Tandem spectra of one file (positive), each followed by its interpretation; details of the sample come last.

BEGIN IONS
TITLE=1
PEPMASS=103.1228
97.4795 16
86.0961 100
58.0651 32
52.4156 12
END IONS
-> Likely formula C5H14N2 ([M+H]+, ion C5H15N2+). Class: Organonitrogen compounds. Estimated probability 0.95. Observed at 11.3 min. Collision energy 50.
Peak assignments: 86.0961 C5H12N+ (NH3 lost); 58.0651 C3H8N+ (C2H7N lost)
Candidates for C5H14N2 [M+H]+, with the chance of each: Dimethylaminopropylamine, CN(C)CCCN, p=7%; N-Isopropylethylenediamine, CC(C)NCCN, p=6%; 2-N'-ethylpropane-2,2-diamine, CCNC(C)(C)N, p=4%; not listed, p=83%

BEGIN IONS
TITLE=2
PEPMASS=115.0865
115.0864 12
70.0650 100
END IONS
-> Likely formula C5H10N2O ([M+H]+, ion C5H11N2O+). A better scan would help confirm this. Estimated probability 0.78. Observed at 11.3 min. Collision energy 50.
Peak assignments: 115.0864 C5H11N2O+ precursor; 70.0650 C4H8N+ (CH3NO lost)
Candidates for C5H10N2O [M+H]+, with the chance of each: prolinamide, NC(=O)C1CCCN1, p=29%; 3-aminopiperidin-2-one, NC1CCCNC1=O, p=3%; not listed, p=68%

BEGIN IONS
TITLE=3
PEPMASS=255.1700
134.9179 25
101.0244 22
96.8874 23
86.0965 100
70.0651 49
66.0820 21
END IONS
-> Low-mass fragments fit 86.0965 C5H12N+, 70.0651 C4H8N+. Possible markers: 86.0965 (leucine or isoleucine immonium), 70.0651 (proline immonium). Formula candidates: C13H23N2O3+ (47% of fragment height). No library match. Observed at 11.2 min. Collision energy 50.

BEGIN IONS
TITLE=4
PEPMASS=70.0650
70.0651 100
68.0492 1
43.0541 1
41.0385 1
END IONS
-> Ion formula C4H8N+; adduct and structure open. Estimated probability 0.99. Observed at 11.2 min. Collision energy 50.
Peak assignments: 70.0651 C4H8N+ precursor; 43.0541 C3H7+ (HCN lost); 41.0385 C3H5+ (CH3N lost)

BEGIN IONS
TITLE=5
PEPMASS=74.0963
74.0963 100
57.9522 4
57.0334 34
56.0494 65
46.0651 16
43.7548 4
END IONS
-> Likely formula C4H11N ([M+H]+, ion C4H12N+). The spectrum may be mixed. Observed at 11.3 min. Collision energy 50.

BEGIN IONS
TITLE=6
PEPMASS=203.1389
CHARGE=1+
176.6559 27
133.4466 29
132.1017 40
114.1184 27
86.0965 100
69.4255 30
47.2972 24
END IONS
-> Ion formula C9H19N2O3+; adduct and structure open. Class: Carboxylic acids and derivatives. Estimated probability 0.95. Observed at 11.3 min. Collision energy 50.
Peak assignments: 132.1017 C6H14NO2+ (C3H5NO lost); 86.0965 C5H12N+
Candidates for C9H18N2O3 [M+H]+, with the chance of each: Ala-Ile, CCC(C)C(NC(=O)C(C)N)C(=O)O, p=7%; Ala-Leu, CC(C)CC(NC(=O)C(C)N)C(=O)O, p=7%; H-Beta-Ala-Leu-OH, CC(C)CC(NC(=O)CCN)C(=O)O, p=6%; not listed, p=80%

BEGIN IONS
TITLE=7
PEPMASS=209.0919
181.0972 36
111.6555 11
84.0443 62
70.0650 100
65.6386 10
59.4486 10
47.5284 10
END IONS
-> Ion formula C10H13N2O3+; adduct and structure open. Class: Carboxylic acids and derivatives. Estimated probability 1.00. Observed at 11.2 min. Collision energy 50.
Peak assignments: 181.0972 C9H13N2O2+ (CO lost); 84.0443 C4H6NO+; 70.0650 C4H8N+
Candidates, with the chance of each: 1,7-diazatricyclo[7.3.0.03,7]dodecane-2,6,8-trione, O=C1C2CCC(=O)N2C(=O)C2CCCN12 as [M+H]+, p=21%; Cyclo(Pro-Glu), O=C(O)CCC1NC(=O)C2CCCN2C1=O as [M+H-H2O]+, p=10%; PyroGlu-Pro, O=C1CCC(C(=O)N2CCCC2C(=O)O)N1 as [M+H-H2O]+, p=6%; not listed, p=63%

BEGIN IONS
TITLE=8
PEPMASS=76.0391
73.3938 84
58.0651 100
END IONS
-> Best ion formula, uncertain: C2H6NO2+. A better scan would help confirm this. Observed at 11.3 min. Collision energy 50.

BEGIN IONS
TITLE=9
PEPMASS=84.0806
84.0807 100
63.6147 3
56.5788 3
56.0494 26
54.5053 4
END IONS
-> Likely formula C5H9N ([M+H]+, ion C5H10N+). A better scan would help confirm this. Estimated probability 0.82. Observed at 11.3 min. Collision energy 50.
Peak assignments: 84.0807 C5H10N+ precursor; 56.0494 C3H6N+ (C2H4 lost)
Candidates, with the chance of each: Pentanenitrile, CCCCC#N as [M+H]+, p=17%; Prolinol, OCC1CCCN1 as [M+H-H2O]+, p=3%; not listed, p=80%

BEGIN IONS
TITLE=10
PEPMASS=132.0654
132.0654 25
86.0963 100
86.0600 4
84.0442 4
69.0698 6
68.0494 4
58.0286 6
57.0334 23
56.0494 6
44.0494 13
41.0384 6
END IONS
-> Ion formula C5H10NO3+; adduct and structure open. Much of the strong signal is not assigned to this ion. The spectrum may be mixed. Observed at 11.3 min. Collision energy 50.

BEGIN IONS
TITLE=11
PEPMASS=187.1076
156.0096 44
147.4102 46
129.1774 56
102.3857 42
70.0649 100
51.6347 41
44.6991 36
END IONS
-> Best ion formula, uncertain: C8H15N2O3+. A better scan would help confirm this. Much of the strong signal is not assigned to this ion. Observed at 11.2 min. Collision energy 50.

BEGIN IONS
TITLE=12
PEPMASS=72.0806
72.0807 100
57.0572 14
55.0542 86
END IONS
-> Ion formula C4H10N+; adduct and structure open. May be an in-source fragment. Estimated probability 1.00. Observed at 11.2 min. Collision energy 50.
Peak assignments: 72.0807 C4H10N+ precursor; 55.0542 C4H7+ (NH3 lost)

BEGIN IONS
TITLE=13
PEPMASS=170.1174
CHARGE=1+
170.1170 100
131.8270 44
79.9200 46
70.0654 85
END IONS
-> Ion formula C9H16NO2+; adduct and structure open. Observed at 11.2 min. Collision energy 50.

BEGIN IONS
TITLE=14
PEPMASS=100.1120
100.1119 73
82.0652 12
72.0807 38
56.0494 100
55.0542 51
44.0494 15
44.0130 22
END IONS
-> Likely formula C6H13N ([M+H]+, ion C6H14N+). Estimated probability 0.88. The spectrum may be mixed. Observed at 11.3 min. Collision energy 50.
Peak assignments: 100.1119 C6H14N+ precursor; 72.0807 C4H10N+ (C2H4 lost); 56.0494 C3H6N+ (C3H8 lost); 55.0542 C4H7+ (C2H7N lost); 44.0494 C2H6N+ (C4H8 lost)
Candidates for C6H13N [M+H]+, with the chance of each: Cyclohexylamine, NC1CCCCC1, p=5%; 4-Methylpiperidine, CC1CCNCC1, p=5%; Hexamethyleneimine, C1CCCNCC1, p=4%; not listed, p=86%

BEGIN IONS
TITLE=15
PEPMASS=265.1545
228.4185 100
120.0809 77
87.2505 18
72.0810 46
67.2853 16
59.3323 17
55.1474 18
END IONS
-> Likely Phenylalanylvaline, CC(C)C(NC(=O)C(N)Cc1ccccc1)C(=O)O or a close isomer (C14H20N2O3, [M+H]+). Much of the strong signal is not assigned to this ion. Observed at 11.3 min. Collision energy 50.

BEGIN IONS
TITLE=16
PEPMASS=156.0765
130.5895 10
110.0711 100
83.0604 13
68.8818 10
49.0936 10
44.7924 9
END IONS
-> Likely formula C6H9N3O2 ([M+H]+, ion C6H10N3O2+). Estimated probability 0.75. Observed at 11.3 min. Collision energy 50.
Peak assignments: 110.0711 C5H8N3+ (CH2O2 lost); 83.0604 C4H7N2+ (C2H3NO2 lost)
Candidates for C6H9N3O2 [M+H]+, with the chance of each: histidine, NC(Cc1c[nH]cn1)C(=O)O, p=26%; not listed, p=74%

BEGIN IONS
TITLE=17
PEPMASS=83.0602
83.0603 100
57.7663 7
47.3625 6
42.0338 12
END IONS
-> Ion formula C4H7N2+; adduct and structure open. May be an in-source fragment. Observed at 11.3 min. Collision energy 50.

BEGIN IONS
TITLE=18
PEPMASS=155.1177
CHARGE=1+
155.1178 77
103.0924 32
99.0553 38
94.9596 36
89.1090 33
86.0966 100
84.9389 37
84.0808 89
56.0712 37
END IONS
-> Best ion formula, uncertain: C8H15N2O+. Estimated probability 0.70. Observed at 11.3 min. Collision energy 50.
Peak assignments: 155.1178 C8H15N2O+ precursor; 99.0553 C4H7N2O+ (C4H8 lost); 86.0966 C5H12N+ (C3H3NO lost); 84.0808 C5H10N+ (C3H5NO lost)
Candidates for C8H14N2O [M+H]+, with the chance of each: 4-methylidene-5-(2-methylpropyl)imidazolidin-2-one, C=C1NC(=O)NC1CC(C)C, p=7%; 2-piperidin-1-yl-4,5-dihydro-1,3-oxazole, C1CCN(C2=NCCO2)CC1, p=4%; aziridin-2-yl(piperidin-1-yl)methanone, O=C(C1CN1)N1CCCCC1, p=3%; not listed, p=86%

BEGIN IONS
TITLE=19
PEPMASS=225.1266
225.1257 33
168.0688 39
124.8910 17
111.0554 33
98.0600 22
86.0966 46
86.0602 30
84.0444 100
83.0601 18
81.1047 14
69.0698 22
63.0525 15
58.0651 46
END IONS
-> Ion formula C8H21N2O3S+; adduct and structure open. Class: Organic sulfonic acids and derivatives. A better scan would help confirm this. Estimated probability 0.98. The spectrum may be mixed. Observed at 11.2 min. Collision energy 50.
Peak assignments: 225.1257 C8H21N2O3S+ precursor; 168.0688 C5H14NO3S+ (C3H7N lost); 111.0554 C5H7N2O+; 98.0600 C5H8NO+; 86.0966 C5H12N+; 86.0602 C4H8NO+; 84.0444 C4H6NO+; 83.0601 C4H7N2+; 69.0698 C5H9+; 58.0651 C3H8N+
Candidates for C8H21N2O3S [M]+, with the chance of each: 3-aminopropyl-dimethyl-(3-sulfopropyl)azanium, C[N+](C)(CCCN)CCCS(=O)(=O)O, p=30%; not listed, p=70%

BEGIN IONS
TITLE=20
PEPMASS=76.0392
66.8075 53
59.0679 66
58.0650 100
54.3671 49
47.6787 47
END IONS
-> Best ion formula, uncertain: C2H6NO2+. Much of the strong signal is not assigned to this ion. Observed at 11.2 min. Collision energy 50.

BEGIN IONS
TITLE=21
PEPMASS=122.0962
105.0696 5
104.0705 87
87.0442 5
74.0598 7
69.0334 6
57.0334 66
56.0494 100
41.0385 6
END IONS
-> Ion formula C8H12N+; adduct and structure open. The spectrum may be mixed. Observed at 11.3 min. Collision energy 50.

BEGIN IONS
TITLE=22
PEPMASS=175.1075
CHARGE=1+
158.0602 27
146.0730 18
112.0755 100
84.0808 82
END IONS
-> Likely formula C7H14N2O3 ([M+H]+, ion C7H15N2O3+). Class: Carboxylic acids and derivatives. Estimated probability 0.89. Observed at 11.2 min. Collision energy 50.
Peak assignments: 112.0755 C6H10NO+ (CH5NO2 lost); 84.0808 C5H10N+ (C2H5NO3 lost)
Candidates for C7H14N2O3 [M+H]+, with the chance of each: N-epsilon-Formyl-L-lysine, NC(CCCCNC=O)C(=O)O, p=30%; not listed, p=70%

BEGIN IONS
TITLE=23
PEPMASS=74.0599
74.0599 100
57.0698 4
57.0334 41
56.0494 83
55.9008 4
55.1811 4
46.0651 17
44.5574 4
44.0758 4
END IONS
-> Likely formula C3H7NO ([M+H]+, ion C3H8NO+). Estimated probability 0.89. Observed at 11.2 min. Collision energy 50.
Peak assignments: 74.0599 C3H8NO+ precursor; 57.0334 C3H5O+ (NH3 lost); 56.0494 C3H6N+ (H2O lost); 46.0651 C2H8N+ (CO lost)
Candidates for C3H7NO [M+H]+, with the chance of each: Aminoacetone, CC(=O)CN, p=39%; Propanamide, CCC(N)=O, p=9%; 2-aminoprop-2-en-1-ol, C=C(N)CO, p=3%; not listed, p=49%

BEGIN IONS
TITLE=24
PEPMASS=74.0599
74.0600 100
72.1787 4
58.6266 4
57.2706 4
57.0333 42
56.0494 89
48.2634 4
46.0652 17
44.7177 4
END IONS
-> Likely formula C3H7NO ([M+H]+, ion C3H8NO+). Estimated probability 0.89. Observed at 11.3 min. Collision energy 50.
Peak assignments: 74.0600 C3H8NO+ precursor; 57.0333 C3H5O+ (NH3 lost); 56.0494 C3H6N+ (H2O lost); 46.0652 C2H8N+ (CO lost)
Candidates for C3H7NO [M+H]+, with the chance of each: Aminoacetone, CC(=O)CN, p=39%; Propanamide, CCC(N)=O, p=9%; 2-aminoprop-2-en-1-ol, C=C(N)CO, p=3%; not listed, p=49%

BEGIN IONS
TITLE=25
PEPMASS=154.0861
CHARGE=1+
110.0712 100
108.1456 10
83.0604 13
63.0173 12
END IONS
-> Best ion formula, uncertain: C8H12NO2+. Observed at 11.2 min. Collision energy 50.

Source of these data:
MS platform: Thermo Orbitrap Exploris 240
Run type: blank
Run details: material: Bacterial cells
Dataset: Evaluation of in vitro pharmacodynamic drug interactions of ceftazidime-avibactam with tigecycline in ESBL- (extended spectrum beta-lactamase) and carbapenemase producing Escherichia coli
